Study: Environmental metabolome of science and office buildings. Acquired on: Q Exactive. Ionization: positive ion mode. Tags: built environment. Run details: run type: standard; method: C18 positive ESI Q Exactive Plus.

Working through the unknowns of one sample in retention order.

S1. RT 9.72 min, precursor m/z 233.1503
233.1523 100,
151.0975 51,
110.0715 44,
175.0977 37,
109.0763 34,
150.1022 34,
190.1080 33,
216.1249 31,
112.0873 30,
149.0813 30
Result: Tentative composition C11H17N6+. Another ion of the same compound would help confirm this. (p = 0.89).
Assigned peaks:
109.0763 = C6H9N2+
110.0715 = C5H8N3+
112.0873 = C5H10N3+
150.1022 = C8H12N3+ loss of C3H5N3
151.0975 = C7H11N4+ loss of C4H6N2
175.0977 = C9H11N4+ loss of C2H6N2
190.1080 = C9H12N5+ loss of C2H5N
216.1249 = C11H14N5+ loss of NH3
233.1523 = precursor

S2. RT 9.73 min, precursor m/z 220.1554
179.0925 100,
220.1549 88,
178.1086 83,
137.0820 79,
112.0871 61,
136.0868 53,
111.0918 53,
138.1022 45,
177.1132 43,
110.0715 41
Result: Tentative composition C11H18N5+. (p = 0.52).
Assigned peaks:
110.0715 = C5H8N3+
111.0918 = C6H11N2+
112.0871 = C5H10N3+
136.0868 = C7H10N3+ loss of C4H8N2
137.0820 = C6H9N4+ loss of C5H9N
138.1022 = C7H12N3+ loss of C4H6N2
178.1086 = C8H12N5+ loss of C3H6
220.1549 = precursor

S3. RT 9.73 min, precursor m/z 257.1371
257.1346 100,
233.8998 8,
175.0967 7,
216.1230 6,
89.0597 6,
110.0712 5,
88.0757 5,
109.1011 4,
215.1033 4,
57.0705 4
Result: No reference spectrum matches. No formula scored well. Fragments with one fitting formula: 110.0712 C5H8N3+, 109.1011 C8H13+, 89.0597 C4H9O2+, 88.0757 C4H10NO+, 57.0705 C4H9+. Often a marker: 110.0712 (histidine immonium), 89.0597 (polyethylene glycol unit); isomers are possible.

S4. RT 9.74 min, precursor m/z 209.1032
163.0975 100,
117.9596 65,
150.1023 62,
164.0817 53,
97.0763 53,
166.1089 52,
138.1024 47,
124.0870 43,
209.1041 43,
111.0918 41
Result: Tentative composition C9H13N4O2+. (p = 0.78).
Assigned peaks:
97.0763 = C5H9N2+
111.0918 = C6H11N2+ loss of C3H2N2O2
124.0870 = C6H10N3+ loss of C3H3NO2
138.1024 = C7H12N3+ loss of C2HNO2
150.1023 = C8H12N3+ loss of CHNO2
163.0975 = C8H11N4+ loss of CH2O2
164.0817 = C8H10N3O+ loss of CH3NO
209.1041 = precursor

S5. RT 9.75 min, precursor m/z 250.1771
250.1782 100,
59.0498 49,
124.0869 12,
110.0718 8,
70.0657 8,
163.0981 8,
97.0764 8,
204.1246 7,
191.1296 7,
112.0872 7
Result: [M+Na]+ of C13H25NO2; a weak lead is 13-aminotridec-8-enoic acid, NCCCCC=CCCCCCCC(=O)O or something close to it. Class: Fatty Acyls. Another ion of the same compound would help confirm this. (p = 0.62).
Assigned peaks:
59.0498 = C3H7O+
70.0657 = C4H8N+
250.1782 = precursor

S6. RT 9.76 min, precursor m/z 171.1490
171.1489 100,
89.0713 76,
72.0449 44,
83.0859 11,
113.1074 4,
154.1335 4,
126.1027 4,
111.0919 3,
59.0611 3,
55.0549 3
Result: Tentatively 3-Cyclohexyl-1,1-dimethylurea, CN(C)C(=O)NC1CCCCC1 (C9H18N2O, [M+H]+). (p = 0.66).
Assigned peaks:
72.0449 = C3H6NO+ loss of C6H13N
83.0859 = C6H11+ loss of C3H8N2O
89.0713 = C3H9N2O+ loss of C6H10
111.0919 = C6H11N2+ loss of C3H8O
113.1074 = C6H13N2+ loss of C3H6O
171.1489 = precursor
Possible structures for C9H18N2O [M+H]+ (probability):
3-Cyclohexyl-1,1-dimethylurea, CN(C)C(=O)NC1CCCCC1: 66%
not listed: 34%

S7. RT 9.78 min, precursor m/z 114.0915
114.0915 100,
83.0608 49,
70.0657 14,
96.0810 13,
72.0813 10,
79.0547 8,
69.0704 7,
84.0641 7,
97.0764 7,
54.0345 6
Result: Likely formula C6H11NO ([M+H]+, ion C6H12NO+).

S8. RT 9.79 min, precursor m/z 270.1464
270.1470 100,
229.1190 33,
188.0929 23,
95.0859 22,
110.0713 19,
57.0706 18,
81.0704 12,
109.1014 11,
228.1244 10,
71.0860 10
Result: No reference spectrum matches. Tentative formulas, best first: C13H16N7+ (score 0.14, explains 92%). Fragments with one fitting formula: 110.0713 C5H8N3+, 109.1014 C8H13+, 95.0859 C7H11+, 81.0704 C6H9+, 71.0860 C5H11+, 57.0706 C4H9+. Often a marker: 110.0713 (histidine immonium); isomers are possible.
